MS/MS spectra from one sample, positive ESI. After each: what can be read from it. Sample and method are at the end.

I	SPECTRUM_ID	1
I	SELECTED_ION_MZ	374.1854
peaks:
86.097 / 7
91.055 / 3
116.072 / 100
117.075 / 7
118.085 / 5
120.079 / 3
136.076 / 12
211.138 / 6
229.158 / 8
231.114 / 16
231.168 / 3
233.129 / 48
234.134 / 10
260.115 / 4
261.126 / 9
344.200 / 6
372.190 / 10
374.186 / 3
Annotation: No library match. No formula scored well. Small ions: 118.085 C5H12NO2+, 116.072 C5H10NO2+, 86.097 C5H12N+. Observed at 3.9 min.

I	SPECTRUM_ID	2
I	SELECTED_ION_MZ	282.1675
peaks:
93.070 / 5 C7H9+
105.067 / 8
117.095 / 4
130.064 / 5 C9H8N+
135.103 / 57 C6H15O3+
136.103 / 10
141.094 / 5
148.080 / 4
167.154 / 3
182.102 / 4
185.071 / 3
191.102 / 5
192.102 / 100 C11H14NO2+ loss of C4H10O2
193.102 / 16 C15H13+ loss of H11NO4
209.086 / 5
213.058 / 5
227.087 / 4
282.171 / 15 C15H24NO4+ precursor
Annotation: Tentative composition C15H24NO4+. This ion alone may not settle the call. Observed at 4.4 min.

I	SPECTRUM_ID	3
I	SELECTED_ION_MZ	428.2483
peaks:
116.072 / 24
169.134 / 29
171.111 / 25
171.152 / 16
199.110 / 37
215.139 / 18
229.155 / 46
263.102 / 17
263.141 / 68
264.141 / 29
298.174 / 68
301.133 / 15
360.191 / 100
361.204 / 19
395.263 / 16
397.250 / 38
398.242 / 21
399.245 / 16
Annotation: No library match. No formula scored well. Losses from the precursor: CH2O to 398.242, C5H8 to 360.191. Small ions: 116.072 C5H10NO2+. Observed at 3.6 min.

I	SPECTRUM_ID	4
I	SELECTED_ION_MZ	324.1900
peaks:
123.074 / 3
151.131 / 3
161.107 / 3 C10H13N2+
166.111 / 3
167.113 / 3
170.078 / 2
179.120 / 32 C10H15N2O+
180.088 / 3
183.074 / 4
207.073 / 3
207.113 / 17 C11H15N2O2+
209.095 / 4
234.124 / 3 C12H16N3O2+ loss of C4H10O2
250.120 / 3 C12H16N3O3+ loss of C4H10O
303.117 / 2
306.126 / 3
322.175 / 3
324.191 / 100 C16H26N3O4+ precursor
Annotation: Likely formula C16H25N3O4 ([M+H]+, ion C16H26N3O4+). Likely class: Carboxylic acids and derivatives. A better scan would help confirm this. Observed at 3.8 min.

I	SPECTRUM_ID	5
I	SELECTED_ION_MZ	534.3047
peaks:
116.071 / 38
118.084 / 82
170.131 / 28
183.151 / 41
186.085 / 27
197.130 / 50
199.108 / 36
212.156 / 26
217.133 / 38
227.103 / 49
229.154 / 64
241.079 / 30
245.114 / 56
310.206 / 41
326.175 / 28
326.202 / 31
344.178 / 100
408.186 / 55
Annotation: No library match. No formula scored well. Small ions: 116.071 C5H10NO2+. Observed at 3.8 min.

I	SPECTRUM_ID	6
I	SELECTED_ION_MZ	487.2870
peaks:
183.154 / 4
188.145 / 22 C13H18N+
189.146 / 7
215.094 / 3 C11H11N4O+
215.140 / 53 C10H19N2O3+
216.141 / 7
229.136 / 13 C14H17N2O+
230.156 / 3 C15H20NO+
244.127 / 6 C10H18N3O4+
245.112 / 3 C10H17N2O5+
245.164 / 24 C15H21N2O+
246.168 / 6
257.128 / 7 C15H17N2O2+
272.159 / 3 C12H22N3O4+
273.162 / 25 C16H21N2O2+
274.164 / 4
374.205 / 23 C20H28N3O4+
487.291 / 100 C26H39N4O5+ precursor
Annotation: Tentative composition C26H39N4O5+. Observed at 3.8 min.

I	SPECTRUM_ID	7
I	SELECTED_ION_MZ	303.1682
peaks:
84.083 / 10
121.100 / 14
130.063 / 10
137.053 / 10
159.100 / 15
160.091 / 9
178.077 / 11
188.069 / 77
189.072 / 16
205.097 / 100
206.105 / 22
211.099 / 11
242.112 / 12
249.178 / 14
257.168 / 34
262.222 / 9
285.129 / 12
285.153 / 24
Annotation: Tentative composition C17H23N2O3+. Observed at 4.3 min.

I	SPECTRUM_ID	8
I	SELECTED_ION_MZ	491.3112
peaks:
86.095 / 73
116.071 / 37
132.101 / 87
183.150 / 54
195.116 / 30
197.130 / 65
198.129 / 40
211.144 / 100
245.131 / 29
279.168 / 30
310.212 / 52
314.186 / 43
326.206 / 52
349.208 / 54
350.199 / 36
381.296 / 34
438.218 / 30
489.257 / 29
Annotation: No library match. No formula scored well. Small ions: 116.071 C5H10NO2+, 86.095 C5H12N+. Commonly read as 86.095 (leucine or isoleucine immonium), though other structures fit. Observed at 4.2 min.

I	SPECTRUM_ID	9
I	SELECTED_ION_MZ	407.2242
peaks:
116.072 / 3
137.108 / 2
165.101 / 5 C9H13N2O+
166.106 / 3
169.136 / 5 C9H17N2O+
193.096 / 58 C10H13N2O2+
194.098 / 4
215.139 / 100 C10H19N2O3+
216.140 / 10 C14H18NO+
229.145 / 4
407.229 / 6 C20H31N4O5+ precursor
Annotation: Likely formula C20H30N4O5 ([M+H]+, ion C20H31N4O5+). Observed at 3.6 min.

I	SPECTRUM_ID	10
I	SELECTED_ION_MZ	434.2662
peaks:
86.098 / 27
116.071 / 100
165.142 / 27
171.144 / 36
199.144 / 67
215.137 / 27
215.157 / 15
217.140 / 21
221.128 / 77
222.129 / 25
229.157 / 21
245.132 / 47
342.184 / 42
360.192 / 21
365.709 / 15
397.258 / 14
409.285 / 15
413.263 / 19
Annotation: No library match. No formula scored well. Small ions: 116.071 C5H10NO2+, 86.098 C5H12N+. Commonly read as 86.098 (leucine or isoleucine immonium), though other structures fit. Observed at 3.9 min.

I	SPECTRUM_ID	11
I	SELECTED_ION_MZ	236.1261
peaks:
120.081 / 78 C8H10N+
148.079 / 10
166.087 / 100 C9H12NO2+ loss of C4H6O
167.088 / 26
190.086 / 20 C11H12NO2+ loss of C2H6O
190.123 / 36 C12H16NO+ loss of CH2O2
191.120 / 2
218.085 / 5
218.127 / 12
219.117 / 5
234.144 / 5
Annotation: Tentative composition C13H18NO3+. Likely class: Carboxylic acids and derivatives. Observed at 3.6 min.
Structure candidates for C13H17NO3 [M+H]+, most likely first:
2-(2-methylpropanoylamino)-3-phenylpropanoic acid, CC(C)C(=O)NC(Cc1ccccc1)C(=O)O: 0.29
Phe-C4:0, CCCC(=O)NC(Cc1ccccc1)C(=O)O: 0.16
not listed: 0.55

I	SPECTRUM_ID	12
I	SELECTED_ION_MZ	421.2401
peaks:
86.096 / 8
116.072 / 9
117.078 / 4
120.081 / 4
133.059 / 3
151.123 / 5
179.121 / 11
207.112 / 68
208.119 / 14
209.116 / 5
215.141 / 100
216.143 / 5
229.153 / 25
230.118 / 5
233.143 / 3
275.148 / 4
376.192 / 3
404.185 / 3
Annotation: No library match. No formula scored well. Small ions: 116.072 C5H10NO2+, 86.096 C5H12N+. Observed at 3.8 min.

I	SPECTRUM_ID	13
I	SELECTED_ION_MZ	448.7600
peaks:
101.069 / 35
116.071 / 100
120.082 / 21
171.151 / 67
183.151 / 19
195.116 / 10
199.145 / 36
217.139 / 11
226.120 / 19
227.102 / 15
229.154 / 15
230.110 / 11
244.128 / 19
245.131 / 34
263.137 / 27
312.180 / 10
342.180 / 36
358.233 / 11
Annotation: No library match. No formula scored well. Small ions: 120.082 C8H10N+, 116.071 C5H10NO2+. Commonly read as 120.082 (phenylalanine immonium), though other structures fit. Observed at 3.6 min.

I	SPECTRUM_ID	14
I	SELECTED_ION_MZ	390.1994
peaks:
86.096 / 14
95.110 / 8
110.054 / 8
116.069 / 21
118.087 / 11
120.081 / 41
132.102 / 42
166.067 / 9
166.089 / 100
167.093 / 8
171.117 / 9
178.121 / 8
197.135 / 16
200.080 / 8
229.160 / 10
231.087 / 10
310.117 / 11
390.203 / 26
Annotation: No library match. No formula scored well. Small ions: 118.087 C5H12NO2+, 86.096 C5H12N+. Observed at 3.5 min.

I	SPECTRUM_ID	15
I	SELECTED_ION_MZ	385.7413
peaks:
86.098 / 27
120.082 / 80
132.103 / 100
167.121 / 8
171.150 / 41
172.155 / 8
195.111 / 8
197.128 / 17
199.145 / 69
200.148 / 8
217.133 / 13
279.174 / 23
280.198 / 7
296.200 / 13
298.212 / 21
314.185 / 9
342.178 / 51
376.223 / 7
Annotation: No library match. No formula scored well. Small ions: 120.082 C8H10N+, 86.098 C5H12N+. Commonly read as 120.082 (phenylalanine immonium), 86.098 (leucine or isoleucine immonium), though other structures fit. Observed at 3.9 min.

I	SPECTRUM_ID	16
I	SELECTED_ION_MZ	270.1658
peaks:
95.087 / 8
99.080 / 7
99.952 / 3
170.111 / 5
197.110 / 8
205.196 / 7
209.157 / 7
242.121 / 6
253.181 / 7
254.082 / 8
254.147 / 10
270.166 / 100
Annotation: The ion is C12H25NNaO4+. This ion alone may not settle the call. Observed at 4.3 min.

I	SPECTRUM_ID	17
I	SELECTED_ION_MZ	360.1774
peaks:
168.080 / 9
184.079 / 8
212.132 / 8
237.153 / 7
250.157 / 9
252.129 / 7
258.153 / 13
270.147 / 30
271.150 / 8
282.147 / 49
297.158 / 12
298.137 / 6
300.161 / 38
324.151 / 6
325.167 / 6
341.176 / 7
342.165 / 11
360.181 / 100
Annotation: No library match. No formula scored well. Losses from the precursor: C2H4O2 to 300.161. Observed at 4.3 min.

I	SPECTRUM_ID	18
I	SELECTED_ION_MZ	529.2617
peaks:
183.148 / 6 C10H19N2O+
200.145 / 4 C14H18N+
211.143 / 7 C11H19N2O2+
227.117 / 58 C14H15N2O+
228.121 / 16
229.156 / 32 C11H21N2O3+
245.118 / 9 C15H17O3+
255.113 / 100 C15H15N2O2+
256.118 / 16
257.119 / 4
283.108 / 90 C16H15N2O3+
284.111 / 14
380.161 / 37 C21H22N3O4+
381.162 / 11
493.247 / 8 C27H33N4O5+ loss of 2 H2O
494.246 / 5
511.254 / 12 C27H35N4O6+ loss of H2O
512.263 / 7
Annotation: Tentative composition C27H37N4O7+. This ion alone may not settle the call. Observed at 4.0 min.

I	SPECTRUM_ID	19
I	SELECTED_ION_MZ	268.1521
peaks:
88.042 / 5
103.073 / 4
105.070 / 27 C8H9+
106.066 / 4 C7H8N+
114.987 / 4
121.086 / 90 C5H13O3+
122.094 / 5
171.083 / 4
180.065 / 4
191.154 / 2
192.067 / 6
192.102 / 100 C11H14NO2+ (piece *CCNCC1COc2ccccc2O1)
193.112 / 18
194.093 / 5
239.092 / 4
245.075 / 3
262.029 / 3
268.153 / 23 C14H22NO4+ precursor
Annotation: [M+H]+ of C14H21NO4, probably Ambenoxan, COCCOCCNCC1COc2ccccc2O1. Observed at 4.0 min.
Structure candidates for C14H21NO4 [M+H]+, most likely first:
Ambenoxan, COCCOCCNCC1COc2ccccc2O1: 0.77
not listed: 0.23

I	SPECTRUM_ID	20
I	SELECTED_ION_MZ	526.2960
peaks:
116.074 / 16
158.083 / 7 C7H12NO3+
171.091 / 13 C11H11N2+
181.102 / 7 C14H13+
215.138 / 21
227.156 / 14 C15H19N2+
229.156 / 15 C11H21N2O3+
244.127 / 6
263.145 / 5
267.145 / 5
268.147 / 7 C16H18N3O+
284.177 / 8 C17H22N3O+
312.171 / 19
313.174 / 7
395.229 / 27
396.234 / 7
413.229 / 7
526.301 / 100 C23H40N7O7+ precursor
Annotation: Tentative composition C23H40N7O7+. This spectrum alone may not be enough to confirm it. Observed at 3.7 min.
Structure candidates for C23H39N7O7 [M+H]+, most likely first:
NCCCCC(NC(=O)CNC(=O)C1CCCN1)C(=O)N1CCCC1C(=O)NC(CCC(N)=O)C(=O)O (in silico): 0.11
not listed: 0.89

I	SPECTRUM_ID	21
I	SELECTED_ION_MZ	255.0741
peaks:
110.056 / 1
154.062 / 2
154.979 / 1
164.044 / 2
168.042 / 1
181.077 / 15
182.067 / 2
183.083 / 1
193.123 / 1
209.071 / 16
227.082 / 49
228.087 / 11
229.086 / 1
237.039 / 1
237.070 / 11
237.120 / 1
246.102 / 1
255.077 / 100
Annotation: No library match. No formula scored well. Losses from the precursor: CO to 227.082, CH2O2 to 209.071, C2H2O3 to 181.077. Observed at 4.2 min.

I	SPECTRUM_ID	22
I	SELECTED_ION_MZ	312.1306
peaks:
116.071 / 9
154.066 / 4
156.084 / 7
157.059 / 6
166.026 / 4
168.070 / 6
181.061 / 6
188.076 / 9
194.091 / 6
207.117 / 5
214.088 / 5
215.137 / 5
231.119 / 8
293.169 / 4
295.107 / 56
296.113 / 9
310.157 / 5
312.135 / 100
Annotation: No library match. No formula scored well. Losses from the precursor: NH3 to 295.107. Small ions: 116.071 C5H10NO2+. Observed at 3.7 min.

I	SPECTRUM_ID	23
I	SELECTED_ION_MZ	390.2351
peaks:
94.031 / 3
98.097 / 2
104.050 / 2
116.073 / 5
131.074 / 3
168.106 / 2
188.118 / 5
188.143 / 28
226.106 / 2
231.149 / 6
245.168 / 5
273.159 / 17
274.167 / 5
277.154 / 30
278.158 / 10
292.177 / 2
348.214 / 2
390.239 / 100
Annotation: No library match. No formula scored well. Small ions: 98.097 C6H12N+. Observed at 3.9 min.

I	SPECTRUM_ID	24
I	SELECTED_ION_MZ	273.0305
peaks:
111.989 / 7
129.995 / 18 C4H4NO2S+
131.997 / 7
144.046 / 57 C9H6NO+
144.996 / 3 C5H5O3S+
178.082 / 11
240.898 / 2
253.179 / 6
255.154 / 3
255.196 / 6
255.295 / 3
271.055 / 4
271.219 / 7
273.032 / 100 C13H9N2O3S+ precursor
Annotation: Tentative composition C13H9N2O3S+. Likely class: Indoles and derivatives. Observed at 4.1 min.
Structure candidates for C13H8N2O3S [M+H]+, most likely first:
Indolokine A5, O=C(O)c1csc(C(=O)c2c[nH]c3ccccc23)n1: 0.44
not listed: 0.56

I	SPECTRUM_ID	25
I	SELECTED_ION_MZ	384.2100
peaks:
116.075 / 7
174.119 / 9
183.118 / 11 C14H15+
184.078 / 7
201.122 / 12 C9H17N2O3+
215.139 / 37 C10H19N2O3+
239.146 / 10 C17H19O+
245.126 / 8
253.101 / 9
253.172 / 8 C17H21N2+
267.135 / 100 C13H19N2O4+
268.133 / 20 C17H18NO2+
269.139 / 7
338.170 / 8 C16H24N3O5+ loss of C2H6O
338.209 / 18 C17H28N3O4+ loss of CH2O2
366.200 / 17 C18H28N3O5+ loss of H2O
367.200 / 7
384.211 / 20 C18H30N3O6+ precursor
Annotation: Tentative composition C18H30N3O6+. Observed at 3.8 min.

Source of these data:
Species: Staphylococcus aureus
MS platform: maXis
Preparation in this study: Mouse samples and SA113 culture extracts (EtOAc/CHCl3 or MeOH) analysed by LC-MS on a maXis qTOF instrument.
Strain: SA113
Extract: methanol
Project: Staphylococcus aureus SA113 - Mice atopic dermatitis experiments
Accession: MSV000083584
